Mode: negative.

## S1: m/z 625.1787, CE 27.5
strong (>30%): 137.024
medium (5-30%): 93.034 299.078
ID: Ion C28H33O16-, likely [M-H]- of C28H34O16; structure open.
Fragment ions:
  m/z 93.034 C6H5O-
  m/z 137.024 C7H5O3-
  m/z 299.078 C13H15O8-

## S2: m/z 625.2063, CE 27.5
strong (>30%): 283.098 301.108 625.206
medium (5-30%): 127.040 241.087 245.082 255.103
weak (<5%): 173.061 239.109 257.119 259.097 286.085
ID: Ranked ion formulas (unconfirmed): C29H38O13P- (score 0.53, explains 100%); C36H33O10- (score 0.23, explains 98%). Top candidate: [M-H]- of C29H39O13P. If C29H38O13P-: fragments: 301.108 C17H17O5-, 283.098 C17H15O4-, 257.119 C16H17O3-, 255.103 C16H15O3-, 245.082 C14H13O4-, 241.087 C15H13O3-, 239.109 C16H15O2-, 173.061 C11H9O2-, 127.040 C6H7O3-.

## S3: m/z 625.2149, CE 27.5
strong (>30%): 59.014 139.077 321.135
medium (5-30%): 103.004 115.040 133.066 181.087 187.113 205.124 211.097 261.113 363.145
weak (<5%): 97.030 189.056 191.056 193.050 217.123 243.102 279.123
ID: Tentative composition C29H37O15-.
Fragment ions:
  m/z 59.014 C2H3O2-
  m/z 103.004 C3H3O4-
  m/z 115.040 C5H7O3-
  m/z 133.066 C9H9O-
  m/z 139.077 C8H11O2-
  m/z 181.087 C10H13O3-
  m/z 187.113 C13H15O-
  m/z 193.050 C10H9O4-
  m/z 205.124 C13H17O2-
  m/z 211.097 C11H15O4-
  m/z 217.123 C14H17O2-
  m/z 261.113 C15H17O4-
  m/z 321.135 C17H21O6-
  m/z 363.145 C19H23O7-

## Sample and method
Study organism: Coptis chinensis
Acquired on: Q Exactive
Project: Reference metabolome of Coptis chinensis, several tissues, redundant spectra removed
